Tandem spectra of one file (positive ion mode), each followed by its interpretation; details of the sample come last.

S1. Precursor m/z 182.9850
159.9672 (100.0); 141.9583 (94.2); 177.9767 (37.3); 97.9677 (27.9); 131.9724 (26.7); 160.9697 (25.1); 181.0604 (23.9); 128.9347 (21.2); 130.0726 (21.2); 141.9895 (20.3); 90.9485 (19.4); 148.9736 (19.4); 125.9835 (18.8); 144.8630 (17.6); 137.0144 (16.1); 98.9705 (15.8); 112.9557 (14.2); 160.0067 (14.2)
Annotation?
Reads as inorganic or metal-containing ion. A better scan would help confirm this. (p = 0.78). RT 61 s.

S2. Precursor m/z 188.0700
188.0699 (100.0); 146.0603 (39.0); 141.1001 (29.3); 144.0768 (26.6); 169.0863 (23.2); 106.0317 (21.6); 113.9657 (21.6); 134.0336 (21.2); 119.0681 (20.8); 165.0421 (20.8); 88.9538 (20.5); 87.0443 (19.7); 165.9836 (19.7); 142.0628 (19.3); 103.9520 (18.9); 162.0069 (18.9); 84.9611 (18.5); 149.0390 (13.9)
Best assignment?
Ion formula probably C11H10NO2+. A better scan would help confirm this. Much of the strong signal is not assigned to this ion. RT 63 s.

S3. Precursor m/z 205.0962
188.0707 (100.0) C11H10NO2+ (NH3 lost); 205.0942 (25.7); 146.0597 (21.6) C9H8NO+ (C2H5NO lost); 189.0710 (14.6); 118.0681 (10.2); 144.0810 (9.8) C10H10N+ (CH3NO2 lost); 147.0604 (8.4); 159.0892 (8.3); 170.0617 (7.2); 187.0011 (6.5); 178.0848 (6.2) C10H12NO2+ (HCN lost); 183.9742 (6.1); 176.9697 (5.7); 174.0937 (5.6); 144.1006 (5.2); 145.9320 (5.2); 128.9386 (5.0); 141.0505 (5.0)
Which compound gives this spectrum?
Ion C11H13N2O2+, likely [M+H]+ of C11H12N2O2; structure open. (p = 0.86). RT 64 s.
Chance of each structure for C11H12N2O2 [M+H]+: Tryptophan, NC(Cc1c[nH]c2ccccc12)C(=O)O (0.24); 2-(1H-indol-3-ylmethylamino)acetic acid, O=C(O)CNCc1c[nH]c2ccccc12 (0.03); none of these (0.73)

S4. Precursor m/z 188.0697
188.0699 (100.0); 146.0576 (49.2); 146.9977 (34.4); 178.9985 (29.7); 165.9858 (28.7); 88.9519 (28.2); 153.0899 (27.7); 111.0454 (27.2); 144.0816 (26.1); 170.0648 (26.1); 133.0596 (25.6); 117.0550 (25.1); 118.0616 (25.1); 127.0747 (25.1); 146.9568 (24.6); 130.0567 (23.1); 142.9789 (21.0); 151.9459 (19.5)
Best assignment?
The ion is C11H10NO2+. A better scan would help confirm this. Much of the strong signal is not assigned to this ion. RT 64 s.

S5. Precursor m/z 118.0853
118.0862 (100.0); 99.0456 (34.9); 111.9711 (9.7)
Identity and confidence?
Ion formula probably C5H12NO2+. A better scan would help confirm this. RT 64 s.

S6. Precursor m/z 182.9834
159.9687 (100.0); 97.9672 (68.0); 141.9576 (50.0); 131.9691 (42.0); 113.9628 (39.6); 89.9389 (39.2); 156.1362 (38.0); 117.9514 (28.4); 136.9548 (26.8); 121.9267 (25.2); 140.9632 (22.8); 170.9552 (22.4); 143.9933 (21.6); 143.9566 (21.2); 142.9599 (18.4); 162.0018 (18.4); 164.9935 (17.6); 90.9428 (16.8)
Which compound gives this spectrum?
Reads as inorganic or metal-containing ion. A better scan would help confirm this. (p = 0.75). RT 65 s.

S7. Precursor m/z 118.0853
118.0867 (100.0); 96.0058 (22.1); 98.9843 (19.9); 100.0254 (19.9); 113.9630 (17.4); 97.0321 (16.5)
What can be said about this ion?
The ion is C5H12NO2+. A better scan would help confirm this. RT 67 s.

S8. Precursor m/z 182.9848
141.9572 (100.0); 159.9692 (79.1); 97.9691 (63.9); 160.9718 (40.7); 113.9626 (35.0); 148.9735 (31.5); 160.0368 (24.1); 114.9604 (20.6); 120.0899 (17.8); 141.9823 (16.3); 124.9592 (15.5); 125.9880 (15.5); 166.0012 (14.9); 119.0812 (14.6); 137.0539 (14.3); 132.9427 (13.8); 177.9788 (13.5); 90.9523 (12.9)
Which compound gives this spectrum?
Reads as inorganic or metal-containing ion. A better scan would help confirm this. (p = 0.78). RT 68 s.

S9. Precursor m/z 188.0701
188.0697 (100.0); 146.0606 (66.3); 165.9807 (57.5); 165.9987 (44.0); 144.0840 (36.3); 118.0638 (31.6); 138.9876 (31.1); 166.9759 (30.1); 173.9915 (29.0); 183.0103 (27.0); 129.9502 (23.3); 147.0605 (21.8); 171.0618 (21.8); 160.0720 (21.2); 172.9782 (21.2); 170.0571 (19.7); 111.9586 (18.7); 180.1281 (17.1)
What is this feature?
The ion is C11H10NO2+. Much of the strong signal is not assigned to this ion. RT 68 s.

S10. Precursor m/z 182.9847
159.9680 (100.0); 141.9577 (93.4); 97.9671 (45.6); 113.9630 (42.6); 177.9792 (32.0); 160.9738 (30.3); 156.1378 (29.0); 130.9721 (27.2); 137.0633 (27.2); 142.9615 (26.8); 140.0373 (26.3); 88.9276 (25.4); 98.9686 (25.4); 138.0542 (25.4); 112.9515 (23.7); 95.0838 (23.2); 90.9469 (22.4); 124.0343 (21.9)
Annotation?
Reads as inorganic or metal-containing ion. A better scan would help confirm this. (p = 0.78). RT 70 s.

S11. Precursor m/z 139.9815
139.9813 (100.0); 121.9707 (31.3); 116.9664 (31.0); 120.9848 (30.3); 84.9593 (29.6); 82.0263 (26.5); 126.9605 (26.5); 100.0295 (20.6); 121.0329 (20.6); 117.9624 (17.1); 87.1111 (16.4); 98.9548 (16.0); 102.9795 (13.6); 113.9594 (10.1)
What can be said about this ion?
Reads as inorganic or metal-containing ion. A better scan would help confirm this. (p = 0.74). RT 70 s.

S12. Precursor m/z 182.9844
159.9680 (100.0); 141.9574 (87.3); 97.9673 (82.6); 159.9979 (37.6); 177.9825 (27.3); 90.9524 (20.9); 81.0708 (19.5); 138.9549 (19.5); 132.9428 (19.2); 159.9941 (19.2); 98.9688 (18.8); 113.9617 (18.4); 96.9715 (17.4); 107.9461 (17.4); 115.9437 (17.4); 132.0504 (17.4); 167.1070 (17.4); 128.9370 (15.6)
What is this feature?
Reads as inorganic or metal-containing ion. A better scan would help confirm this. (p = 0.78). RT 73 s.

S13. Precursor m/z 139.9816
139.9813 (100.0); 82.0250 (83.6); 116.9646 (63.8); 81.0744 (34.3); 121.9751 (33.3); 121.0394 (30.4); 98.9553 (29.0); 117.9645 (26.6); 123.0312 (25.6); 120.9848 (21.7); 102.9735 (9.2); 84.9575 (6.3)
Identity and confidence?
Reads as inorganic or metal-containing ion. A better scan would help confirm this. (p = 0.75). RT 73 s.

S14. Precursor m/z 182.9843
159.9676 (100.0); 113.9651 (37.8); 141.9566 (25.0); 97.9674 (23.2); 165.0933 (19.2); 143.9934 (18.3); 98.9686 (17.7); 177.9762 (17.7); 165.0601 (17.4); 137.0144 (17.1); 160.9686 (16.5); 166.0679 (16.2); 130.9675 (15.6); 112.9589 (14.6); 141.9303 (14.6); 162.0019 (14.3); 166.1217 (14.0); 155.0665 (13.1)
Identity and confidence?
Reads as inorganic or metal-containing ion. A better scan would help confirm this. (p = 0.78). RT 75 s.

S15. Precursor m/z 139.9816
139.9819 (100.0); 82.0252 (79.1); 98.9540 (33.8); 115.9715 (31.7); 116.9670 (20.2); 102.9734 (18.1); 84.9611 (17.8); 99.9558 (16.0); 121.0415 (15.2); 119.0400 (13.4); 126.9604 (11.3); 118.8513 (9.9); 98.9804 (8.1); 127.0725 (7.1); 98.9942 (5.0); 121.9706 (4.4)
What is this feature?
Reads as inorganic or metal-containing ion. A better scan would help confirm this. (p = 0.78). RT 75 s.

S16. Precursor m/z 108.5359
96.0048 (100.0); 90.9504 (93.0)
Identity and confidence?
Reads as inorganic or metal-containing ion. A better scan would help confirm this. (p = 0.73). RT 75 s.

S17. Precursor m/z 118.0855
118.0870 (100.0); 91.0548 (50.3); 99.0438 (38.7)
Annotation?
Ion formula probably C5H12NO2+. A better scan would help confirm this. RT 78 s.

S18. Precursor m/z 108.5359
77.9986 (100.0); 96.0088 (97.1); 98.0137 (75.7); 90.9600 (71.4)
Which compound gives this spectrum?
Reads as inorganic or metal-containing ion. A better scan would help confirm this. (p = 0.77). RT 81 s.

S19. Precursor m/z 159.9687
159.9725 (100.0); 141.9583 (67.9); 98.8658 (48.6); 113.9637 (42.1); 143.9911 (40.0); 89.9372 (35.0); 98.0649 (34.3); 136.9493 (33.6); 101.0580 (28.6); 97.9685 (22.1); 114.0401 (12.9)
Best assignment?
Precursor loses H2O to 141.9583, CH2O2 to 113.9637. RT 82 s.

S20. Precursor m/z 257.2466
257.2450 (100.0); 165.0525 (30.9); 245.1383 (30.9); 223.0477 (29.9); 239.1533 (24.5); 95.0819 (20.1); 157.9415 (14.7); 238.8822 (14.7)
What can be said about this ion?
Ion formula probably C16H33O2+. A better scan would help confirm this. Much of the strong signal is not assigned to this ion. RT 84 s.

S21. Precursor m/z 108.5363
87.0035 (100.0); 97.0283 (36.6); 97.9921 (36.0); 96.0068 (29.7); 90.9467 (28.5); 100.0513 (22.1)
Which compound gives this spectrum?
Reads as inorganic or metal-containing ion. A better scan would help confirm this. (p = 0.74). RT 84 s.

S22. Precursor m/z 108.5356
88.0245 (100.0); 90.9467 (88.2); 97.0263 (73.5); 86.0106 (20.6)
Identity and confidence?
Reads as inorganic or metal-containing ion. A better scan would help confirm this. (p = 0.78). RT 85 s.

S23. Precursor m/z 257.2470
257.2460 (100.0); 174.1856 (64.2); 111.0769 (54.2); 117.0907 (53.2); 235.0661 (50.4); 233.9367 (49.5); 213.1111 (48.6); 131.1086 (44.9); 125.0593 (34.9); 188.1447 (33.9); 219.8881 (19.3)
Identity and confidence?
Ion formula probably C16H33O2+. A better scan would help confirm this. Much of the strong signal is not assigned to this ion. RT 87 s.

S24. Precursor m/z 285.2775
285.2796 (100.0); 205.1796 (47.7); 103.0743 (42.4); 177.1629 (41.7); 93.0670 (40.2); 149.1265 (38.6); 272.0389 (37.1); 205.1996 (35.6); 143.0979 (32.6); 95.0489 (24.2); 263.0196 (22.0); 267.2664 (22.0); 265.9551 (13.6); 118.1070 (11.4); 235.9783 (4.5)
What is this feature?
Ion formula probably C18H37O2+. A better scan would help confirm this. Much of the strong signal is not assigned to this ion. RT 87 s.

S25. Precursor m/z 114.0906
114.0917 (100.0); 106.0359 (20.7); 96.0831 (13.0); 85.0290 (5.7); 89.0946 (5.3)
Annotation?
The ion is C6H12NO+. A better scan would help confirm this. RT 88 s.

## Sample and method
Organism or sample type: Homo sapiens
Acquired on: maXis
Study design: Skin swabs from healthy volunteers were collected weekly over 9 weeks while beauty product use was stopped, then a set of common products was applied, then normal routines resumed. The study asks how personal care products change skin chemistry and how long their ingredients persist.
Treatment: personal products before study
Method: C18 positive ESI, maXis Q-TOF
Clinical group: healthy
Time: week 0
Material: skin swab, Foot
Title: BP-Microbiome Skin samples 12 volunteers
